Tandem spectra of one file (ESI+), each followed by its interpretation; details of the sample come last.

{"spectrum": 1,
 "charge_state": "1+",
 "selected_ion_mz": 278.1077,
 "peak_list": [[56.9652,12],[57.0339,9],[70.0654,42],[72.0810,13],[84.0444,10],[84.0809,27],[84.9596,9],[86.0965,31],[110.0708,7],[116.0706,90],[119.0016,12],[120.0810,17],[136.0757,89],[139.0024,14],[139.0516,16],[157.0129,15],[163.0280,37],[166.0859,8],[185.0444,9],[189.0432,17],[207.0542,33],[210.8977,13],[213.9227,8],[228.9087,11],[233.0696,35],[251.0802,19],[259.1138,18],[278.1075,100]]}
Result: By mass alone: 120.0810 C8H10N+, 110.0708 C5H8N3+, 84.0809 C5H10N+, 72.0810 C4H10N+, 70.0654 C4H8N+, 57.0339 C3H5O+. Often a marker: 120.0810 (phenylalanine immonium), 84.0809 (lysine or pipecolate immonium), 70.0654 (proline immonium); isomers are possible. Formula: undetermined. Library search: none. tR 50 s.

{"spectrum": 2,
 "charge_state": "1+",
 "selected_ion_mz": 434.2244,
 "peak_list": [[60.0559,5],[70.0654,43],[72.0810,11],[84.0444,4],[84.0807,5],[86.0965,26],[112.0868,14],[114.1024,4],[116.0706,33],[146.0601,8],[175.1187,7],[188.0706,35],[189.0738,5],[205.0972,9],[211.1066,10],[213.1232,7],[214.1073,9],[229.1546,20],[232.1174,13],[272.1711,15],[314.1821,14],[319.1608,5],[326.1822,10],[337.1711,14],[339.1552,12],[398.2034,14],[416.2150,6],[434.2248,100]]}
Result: Precursor loses H2O to 416.2150, 2 H2O to 398.2034, C6H10O5 to 272.1711. By mass alone: 116.0706 C5H10NO2+, 114.1024 C5H12N3+, 112.0868 C5H10N3+, 86.0965 C5H12N+, 84.0807 C5H10N+, 84.0444 C4H6NO+, 72.0810 C4H10N+, 70.0654 C4H8N+. Often a marker: 86.0965 (leucine or isoleucine immonium), 70.0654 (proline immonium); isomers are possible. Formula: undetermined. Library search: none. tR 51 s.

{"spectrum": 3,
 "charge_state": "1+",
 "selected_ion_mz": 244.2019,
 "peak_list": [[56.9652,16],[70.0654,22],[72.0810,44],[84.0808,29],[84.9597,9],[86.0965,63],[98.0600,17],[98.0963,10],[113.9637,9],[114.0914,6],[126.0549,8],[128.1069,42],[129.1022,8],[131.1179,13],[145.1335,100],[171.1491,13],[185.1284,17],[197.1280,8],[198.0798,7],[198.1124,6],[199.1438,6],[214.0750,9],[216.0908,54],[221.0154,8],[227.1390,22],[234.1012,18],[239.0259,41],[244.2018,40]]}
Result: Best ion formula, uncertain: C12H26N3O2+. tR 54 s.
Assigned peaks: 70.0654 = C4H8N+ | 72.0810 = C4H10N+ | 84.0808 = C5H10N+ | 86.0965 = C5H12N+ | 98.0600 = C5H8NO+ | 98.0963 = C6H12N+ | 114.0914 = C6H12NO+ | 126.0549 = C6H8NO2+ | 128.1069 = C7H14NO+ | 129.1022 = C6H13N2O+ | 131.1179 = C6H15N2O+ | 145.1335 = C7H17N2O+ (loss of C5H9NO) | 171.1491 = C9H19N2O+ (loss of C3H7NO) | 185.1284 = C9H17N2O2+ (loss of C3H9N) | 199.1438 = C10H19N2O2+ (loss of C2H7N) | 244.2018 = C12H26N3O2+ (precursor)

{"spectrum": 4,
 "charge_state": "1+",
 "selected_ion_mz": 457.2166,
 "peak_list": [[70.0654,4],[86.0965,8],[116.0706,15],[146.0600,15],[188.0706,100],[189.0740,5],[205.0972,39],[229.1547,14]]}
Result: Best ion formula, uncertain: C21H33N2O9+. A better scan would help confirm this. tR 55 s.
Assigned peaks: 70.0654 = C4H8N+ | 86.0965 = C5H12N+ | 116.0706 = C5H10NO2+ | 146.0600 = C9H8NO+ | 188.0706 = C11H10NO2+ | 205.0972 = C11H13N2O2+ | 229.1547 = C11H21N2O3+

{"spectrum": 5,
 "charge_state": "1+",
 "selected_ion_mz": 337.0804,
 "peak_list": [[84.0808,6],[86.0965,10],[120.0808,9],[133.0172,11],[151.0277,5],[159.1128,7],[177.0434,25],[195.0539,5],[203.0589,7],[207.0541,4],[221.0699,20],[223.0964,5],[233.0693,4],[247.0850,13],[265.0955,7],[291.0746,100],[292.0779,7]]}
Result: Likely metal adduct ion. tR 55 s.

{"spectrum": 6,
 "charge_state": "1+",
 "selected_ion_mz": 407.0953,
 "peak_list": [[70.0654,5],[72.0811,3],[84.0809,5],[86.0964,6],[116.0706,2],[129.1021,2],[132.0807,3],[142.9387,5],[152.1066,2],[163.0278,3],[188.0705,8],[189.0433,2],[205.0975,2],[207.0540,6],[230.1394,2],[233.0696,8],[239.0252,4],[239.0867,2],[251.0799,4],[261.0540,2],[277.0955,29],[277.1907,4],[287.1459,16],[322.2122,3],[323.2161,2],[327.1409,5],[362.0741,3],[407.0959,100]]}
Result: Precursor loses CH3NO to 362.0741. By mass alone: 132.0807 C9H10N+, 116.0706 C5H10NO2+, 86.0964 C5H12N+, 84.0809 C5H10N+, 72.0811 C4H10N+, 70.0654 C4H8N+. Often a marker: 86.0964 (leucine or isoleucine immonium), 84.0809 (lysine or pipecolate immonium), 70.0654 (proline immonium); isomers are possible. Formula: undetermined. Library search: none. tR 55 s.

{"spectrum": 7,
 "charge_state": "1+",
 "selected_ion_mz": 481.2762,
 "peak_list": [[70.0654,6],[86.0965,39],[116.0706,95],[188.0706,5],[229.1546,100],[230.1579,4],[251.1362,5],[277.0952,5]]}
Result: By mass alone: 116.0706 C5H10NO2+, 86.0965 C5H12N+, 70.0654 C4H8N+. Often a marker: 86.0965 (leucine or isoleucine immonium); isomers are possible. Formula: undetermined. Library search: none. tR 56 s.

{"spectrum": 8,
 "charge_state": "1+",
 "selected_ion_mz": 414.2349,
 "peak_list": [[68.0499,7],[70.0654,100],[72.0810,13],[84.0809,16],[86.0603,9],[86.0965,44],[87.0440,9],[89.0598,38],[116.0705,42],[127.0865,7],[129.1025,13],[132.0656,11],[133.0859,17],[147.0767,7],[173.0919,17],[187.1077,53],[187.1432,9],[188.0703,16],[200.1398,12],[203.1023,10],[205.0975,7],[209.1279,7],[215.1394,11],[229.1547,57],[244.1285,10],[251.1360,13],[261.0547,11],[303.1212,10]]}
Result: Best ion formula, uncertain: C18H32N5O6+. tR 57 s.
Assigned peaks: 68.0499 = C4H6N+ | 70.0654 = C4H8N+ | 72.0810 = C4H10N+ | 84.0809 = C5H10N+ | 86.0603 = C4H8NO+ | 86.0965 = C5H12N+ | 87.0440 = C4H7O2+ | 89.0598 = C4H9O2+ | 116.0705 = C5H10NO2+ | 127.0865 = C6H11N2O+ | 129.1025 = C6H13N2O+ | 132.0656 = C5H10NO3+ | 147.0767 = C5H11N2O3+ | 173.0919 = C7H13N2O3+ | 187.1077 = C8H15N2O3+ | 187.1432 = C9H19N2O2+ | 188.0703 = C11H10NO2+ | 200.1398 = C9H18N3O2+ | 203.1023 = C8H15N2O4+ | 205.0975 = C11H13N2O2+ | 209.1279 = C11H17N2O2+ | 215.1394 = C10H19N2O3+ | 229.1547 = C11H21N2O3+ | 244.1285 = C10H18N3O4+ | 303.1212 = C15H17N3O4+•

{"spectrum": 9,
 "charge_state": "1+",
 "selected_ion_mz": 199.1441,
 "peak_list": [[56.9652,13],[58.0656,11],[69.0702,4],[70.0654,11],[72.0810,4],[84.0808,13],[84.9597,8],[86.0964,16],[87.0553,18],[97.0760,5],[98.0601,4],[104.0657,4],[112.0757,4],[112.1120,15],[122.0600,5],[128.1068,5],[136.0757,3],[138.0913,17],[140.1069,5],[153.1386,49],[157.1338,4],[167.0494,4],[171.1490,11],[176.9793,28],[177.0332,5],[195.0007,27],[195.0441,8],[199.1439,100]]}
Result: Best ion formula, uncertain: C10H19N2O2+. tR 58 s.
Assigned peaks: 58.0656 = C3H8N+ | 69.0702 = C5H9+ | 70.0654 = C4H8N+ | 72.0810 = C4H10N+ | 84.0808 = C5H10N+ | 86.0964 = C5H12N+ | 87.0553 = C3H7N2O+ | 97.0760 = C5H9N2+ | 98.0601 = C5H8NO+ | 112.0757 = C6H10NO+ (loss of C4H9NO) | 112.1120 = C7H14N+ (loss of C3H5NO2) | 122.0600 = C7H8NO+ (loss of C3H11NO) | 128.1068 = C7H14NO+ (loss of C3H5NO) | 136.0757 = C8H10NO+ (loss of C2H9NO) | 138.0913 = C8H12NO+ (loss of C2H7NO) | 140.1069 = C8H14NO+ (loss of C2H5NO) | 153.1386 = C9H17N2+ (loss of CH2O2) | 157.1338 = C8H17N2O+ (loss of C2H2O) | 171.1490 = C9H19N2O+ (loss of CO) | 199.1439 = C10H19N2O2+ (precursor)

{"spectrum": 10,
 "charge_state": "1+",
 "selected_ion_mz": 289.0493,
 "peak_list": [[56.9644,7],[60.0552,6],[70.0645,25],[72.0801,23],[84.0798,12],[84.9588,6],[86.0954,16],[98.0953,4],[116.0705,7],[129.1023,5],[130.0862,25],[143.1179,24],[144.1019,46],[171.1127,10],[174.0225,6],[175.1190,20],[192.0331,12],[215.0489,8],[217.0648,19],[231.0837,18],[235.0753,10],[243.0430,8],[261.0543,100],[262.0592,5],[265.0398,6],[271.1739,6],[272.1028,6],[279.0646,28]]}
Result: Precursor loses CO to 261.0543. By mass alone: 130.0862 C6H12NO2+, 116.0705 C5H10NO2+, 72.0801 C4H10N+, 70.0645 C4H8N+. Often a marker: 70.0645 (proline immonium); isomers are possible. Ranked ion formulas (unconfirmed): C12H15Cl2N2O2+, score 0.36. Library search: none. tR 59 s.

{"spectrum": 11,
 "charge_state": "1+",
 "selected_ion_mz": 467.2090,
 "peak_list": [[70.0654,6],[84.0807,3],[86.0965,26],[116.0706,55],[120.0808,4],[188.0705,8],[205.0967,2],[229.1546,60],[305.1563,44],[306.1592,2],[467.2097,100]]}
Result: Precursor loses C6H10O5 to 305.1563. By mass alone: 120.0808 C8H10N+, 116.0706 C5H10NO2+, 86.0965 C5H12N+, 70.0654 C4H8N+. Often a marker: 86.0965 (leucine or isoleucine immonium); isomers are possible. Formula: undetermined. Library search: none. tR 59 s.

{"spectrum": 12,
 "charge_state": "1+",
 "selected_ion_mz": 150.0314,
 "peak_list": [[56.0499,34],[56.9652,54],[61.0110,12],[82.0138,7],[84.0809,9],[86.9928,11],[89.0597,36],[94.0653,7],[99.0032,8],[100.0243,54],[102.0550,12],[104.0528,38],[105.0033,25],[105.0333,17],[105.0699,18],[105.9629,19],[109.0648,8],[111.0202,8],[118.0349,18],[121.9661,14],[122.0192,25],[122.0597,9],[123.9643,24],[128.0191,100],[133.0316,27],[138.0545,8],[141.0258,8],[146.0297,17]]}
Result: By mass alone: 102.0550 C4H8NO2+, 89.0597 C4H9O2+, 56.0499 C3H6N+. Often a marker: 89.0597 (polyethylene glycol unit); isomers are possible. Formula: undetermined. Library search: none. tR 59 s.

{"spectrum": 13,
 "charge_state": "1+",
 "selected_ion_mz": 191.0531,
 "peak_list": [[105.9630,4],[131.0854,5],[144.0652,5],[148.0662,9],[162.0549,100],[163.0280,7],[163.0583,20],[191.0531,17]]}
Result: Tentatively Kynurenic acid, O=C(O)c1cc(=O)c2ccccc2[nH]1 (C10H7NO3, [M+H]+). The selected precursor is its M+1 isotope peak. tR 59 s.

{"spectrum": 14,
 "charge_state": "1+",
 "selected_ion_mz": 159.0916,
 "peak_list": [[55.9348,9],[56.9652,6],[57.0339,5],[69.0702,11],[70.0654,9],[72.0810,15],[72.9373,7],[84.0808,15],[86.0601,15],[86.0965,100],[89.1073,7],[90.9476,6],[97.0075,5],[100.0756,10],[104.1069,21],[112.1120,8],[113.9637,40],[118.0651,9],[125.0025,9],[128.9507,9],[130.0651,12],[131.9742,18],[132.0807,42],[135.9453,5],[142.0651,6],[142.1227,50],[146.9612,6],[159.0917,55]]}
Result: Best ion formula, uncertain: C10H11N2+. Much of the strong signal is not assigned to this ion. tR 60 s.

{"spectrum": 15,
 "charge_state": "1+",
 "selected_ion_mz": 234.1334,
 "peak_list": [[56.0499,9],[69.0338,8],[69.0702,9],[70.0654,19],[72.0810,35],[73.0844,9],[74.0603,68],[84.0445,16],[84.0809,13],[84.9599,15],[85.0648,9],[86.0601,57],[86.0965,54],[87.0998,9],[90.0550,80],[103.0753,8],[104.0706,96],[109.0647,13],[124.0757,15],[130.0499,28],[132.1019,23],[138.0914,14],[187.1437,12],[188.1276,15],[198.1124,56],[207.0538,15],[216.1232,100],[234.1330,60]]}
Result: Tentatively Hopantenic acid, CC(C)(CO)C(O)C(=O)NCCCC(=O)O or a related isomer (C10H19NO5, [M+H]+). tR 61 s.
Structure candidates for C10H19NO5 [M+H]+, most likely first: 0.33 Hopantenic acid, CC(C)(CO)C(O)C(=O)NCCCC(=O)O | 0.29 CC(CNC(=O)C(O)C(C)(C)CO)C(=O)O | 0.03 CC(CC(=O)O)NC(=O)C(O)C(C)(C)CO | 0.35 none of these
Assigned peaks: 56.0499 = C3H6N+ | 69.0338 = C4H5O+ | 69.0702 = C5H9+ | 70.0654 = C4H8N+ | 72.0810 = C4H10N+ | 74.0603 = C3H8NO+ | 84.0445 = C4H6NO+ | 84.0809 = C5H10N+ | 85.0648 = C5H9O+ | 86.0601 = C4H8NO+ | 86.0965 = C5H12N+ | 90.0550 = C3H8NO2+ | 103.0753 = C5H11O2+ | 104.0706 = C4H10NO2+ | 109.0647 = C7H9O+ | 124.0757 = C7H10NO+ | 130.0499 = C5H8NO3+ | 132.1019 = C6H14NO2+ | 138.0914 = C8H12NO+ (loss of C2H8O4) | 188.1276 = C9H18NO3+ (loss of CH2O2) | 198.1124 = C10H16NO3+ (loss of 2 H2O) | 216.1232 = C10H18NO4+ (loss of H2O) | 234.1330 = C10H20NO5+ (precursor)

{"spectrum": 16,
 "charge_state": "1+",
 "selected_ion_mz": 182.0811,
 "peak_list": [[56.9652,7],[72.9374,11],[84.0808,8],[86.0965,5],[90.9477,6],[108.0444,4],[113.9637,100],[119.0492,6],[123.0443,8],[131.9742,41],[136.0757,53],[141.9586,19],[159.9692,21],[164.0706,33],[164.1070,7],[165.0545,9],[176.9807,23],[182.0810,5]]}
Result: The ion is C9H12NO3+. Much of the strong signal is not assigned to this ion. tR 62 s.

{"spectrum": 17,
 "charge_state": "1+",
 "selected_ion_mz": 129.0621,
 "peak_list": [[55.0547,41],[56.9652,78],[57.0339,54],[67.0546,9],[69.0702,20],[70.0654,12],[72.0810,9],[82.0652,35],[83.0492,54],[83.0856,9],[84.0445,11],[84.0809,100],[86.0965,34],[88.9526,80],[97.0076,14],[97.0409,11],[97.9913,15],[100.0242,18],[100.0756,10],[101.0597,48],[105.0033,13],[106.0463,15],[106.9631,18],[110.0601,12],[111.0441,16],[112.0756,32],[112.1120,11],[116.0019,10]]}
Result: By mass alone: 84.0809 C5H10N+, 83.0856 C6H11+, 82.0652 C5H8N+, 70.0654 C4H8N+, 69.0702 C5H9+, 67.0546 C5H7+, 55.0547 C4H7+. Often a marker: 84.0809 (lysine or pipecolate immonium); isomers are possible. Formula: undetermined. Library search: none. tR 62 s.

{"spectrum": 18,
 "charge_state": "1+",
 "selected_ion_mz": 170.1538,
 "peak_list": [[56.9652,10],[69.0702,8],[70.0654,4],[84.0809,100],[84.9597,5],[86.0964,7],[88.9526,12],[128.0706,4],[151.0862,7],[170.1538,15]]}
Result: Ion C10H20NO+, likely [M+H]+ of C10H19NO; structure open. tR 62 s.
Assigned peaks: 69.0702 = C5H9+ | 70.0654 = C4H8N+ | 84.0809 = C5H10N+ (loss of C5H10O) | 86.0964 = C5H12N+ (loss of C5H8O) | 170.1538 = C10H20NO+ (precursor)

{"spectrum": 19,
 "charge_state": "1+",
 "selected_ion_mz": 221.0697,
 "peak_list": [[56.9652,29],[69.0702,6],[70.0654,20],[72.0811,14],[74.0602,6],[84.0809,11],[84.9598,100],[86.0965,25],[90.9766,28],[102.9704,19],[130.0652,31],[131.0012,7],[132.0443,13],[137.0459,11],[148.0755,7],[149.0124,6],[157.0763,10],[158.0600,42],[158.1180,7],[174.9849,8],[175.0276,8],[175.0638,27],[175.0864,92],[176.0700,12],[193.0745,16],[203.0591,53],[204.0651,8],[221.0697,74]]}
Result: Likely calcium adduct ion: CaC7H17O5+. A better scan would help confirm this. tR 63 s.

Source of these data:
Sample origin: Homo sapiens
Instrument: Q Exactive
Study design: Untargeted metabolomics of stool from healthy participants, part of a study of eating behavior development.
Extract: ethanol-water (9:1)
Method: C18 RP-UHPLC, Q Exactive, positive mode
Clinical group: healthy
Material: stool
Project: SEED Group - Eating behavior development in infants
Tags: Metabolomics
Repository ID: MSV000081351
